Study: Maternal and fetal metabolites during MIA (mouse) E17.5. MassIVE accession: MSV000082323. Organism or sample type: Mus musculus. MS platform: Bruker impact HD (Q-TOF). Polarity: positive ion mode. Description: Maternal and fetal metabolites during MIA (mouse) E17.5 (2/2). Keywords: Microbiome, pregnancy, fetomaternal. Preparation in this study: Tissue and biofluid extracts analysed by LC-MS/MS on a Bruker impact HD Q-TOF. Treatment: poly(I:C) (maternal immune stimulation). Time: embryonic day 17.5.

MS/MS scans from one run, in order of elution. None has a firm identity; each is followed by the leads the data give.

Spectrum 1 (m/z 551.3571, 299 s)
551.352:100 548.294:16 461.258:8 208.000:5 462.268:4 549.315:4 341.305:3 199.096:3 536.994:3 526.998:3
Ion formula C29H52NaO8+; adduct and structure open. This ion alone may not settle the call.

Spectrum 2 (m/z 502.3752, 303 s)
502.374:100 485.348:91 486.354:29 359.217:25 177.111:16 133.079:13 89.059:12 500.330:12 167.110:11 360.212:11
Ion C27H52NO7+, likely [M+NH4]+ of C27H48O7; structure open. This scan alone may not settle the call. Estimated probability 0.75.
Structure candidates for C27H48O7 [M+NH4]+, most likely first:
- CCCCCCC(C)(C)c1ccc(OCCOCCOCCOCCOCCOCCO)cc1: 36%
- none of these: 64%
Annotated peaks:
- m/z 485.348 C27H49O7+
- m/z 502.374 precursor

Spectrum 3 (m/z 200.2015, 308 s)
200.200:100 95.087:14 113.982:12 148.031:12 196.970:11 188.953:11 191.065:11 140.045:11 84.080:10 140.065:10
Ion formula C12H26NO+; adduct and structure open. This scan alone may not settle the call.

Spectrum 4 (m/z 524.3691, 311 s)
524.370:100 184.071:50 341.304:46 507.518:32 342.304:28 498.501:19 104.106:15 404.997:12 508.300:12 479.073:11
Best ion formula, uncertain: C26H55NO7P+.

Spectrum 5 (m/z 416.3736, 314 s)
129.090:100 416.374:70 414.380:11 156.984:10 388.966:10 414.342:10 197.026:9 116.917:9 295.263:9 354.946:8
Best ion formula, uncertain: C24H50NO4+. Estimated probability 0.70.
Structure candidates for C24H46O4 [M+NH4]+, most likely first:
- Dilauroyl peroxide, CCCCCCCCCCCC(=O)OOC(=O)CCCCCCCCCCC: 10%
- none of these: 90%
Annotated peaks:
- m/z 129.090 C7H13O2+
- m/z 416.374 precursor

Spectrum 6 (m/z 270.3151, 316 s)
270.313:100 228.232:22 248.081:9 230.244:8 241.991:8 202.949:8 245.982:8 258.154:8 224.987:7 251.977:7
Best ion formula, uncertain: C18H40N+.

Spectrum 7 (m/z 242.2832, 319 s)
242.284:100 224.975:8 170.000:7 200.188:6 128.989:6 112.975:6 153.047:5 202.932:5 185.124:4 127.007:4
Best ion formula, uncertain: C16H36N+. This scan alone may not settle the call.

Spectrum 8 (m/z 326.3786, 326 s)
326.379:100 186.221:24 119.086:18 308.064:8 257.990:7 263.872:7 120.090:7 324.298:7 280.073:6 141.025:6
Tentatively Didecyl-dimethylammonium, CCCCCCCCCC[N+](C)(C)CCCCCCCCCC or a related isomer (C22H48N, [M]+).

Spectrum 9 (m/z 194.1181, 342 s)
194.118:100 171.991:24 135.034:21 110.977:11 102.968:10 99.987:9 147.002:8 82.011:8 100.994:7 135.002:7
Best ion formula, uncertain: C11H16NO2+. This scan alone may not settle the call.

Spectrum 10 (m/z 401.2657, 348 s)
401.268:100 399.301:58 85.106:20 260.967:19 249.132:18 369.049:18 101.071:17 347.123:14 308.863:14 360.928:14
Ion formula C23H38NaO4+; adduct and structure open. This ion alone may not settle the call. Some main peaks are unassigned, so the spectrum may be mixed.

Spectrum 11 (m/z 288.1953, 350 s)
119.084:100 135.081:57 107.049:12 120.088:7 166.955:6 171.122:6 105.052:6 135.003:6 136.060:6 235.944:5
Ion formula C18H26NO2+; adduct and structure open. This scan alone may not settle the call. Some main peaks are unassigned, so the spectrum may be mixed.

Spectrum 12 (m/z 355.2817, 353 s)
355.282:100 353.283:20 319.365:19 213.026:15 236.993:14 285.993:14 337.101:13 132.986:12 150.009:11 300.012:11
Best ion formula, uncertain: C21H39O4+. This scan alone may not settle the call. Some main peaks are unassigned, so the spectrum may be mixed.

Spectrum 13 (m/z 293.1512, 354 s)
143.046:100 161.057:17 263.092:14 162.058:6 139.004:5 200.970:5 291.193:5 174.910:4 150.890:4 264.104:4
Tentative formulas, best first: C12H25N2O4S+ 0.10; C15H21N2O4+ 0.08. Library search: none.

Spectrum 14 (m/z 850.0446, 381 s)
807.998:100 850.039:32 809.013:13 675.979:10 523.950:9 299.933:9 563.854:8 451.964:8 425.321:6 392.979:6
Mass differences fit C3H6 to 807.998. No formula scored well. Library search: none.

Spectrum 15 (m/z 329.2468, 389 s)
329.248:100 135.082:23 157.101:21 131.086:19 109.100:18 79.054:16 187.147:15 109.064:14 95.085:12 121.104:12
Ion formula C22H33O2+; adduct and structure open.
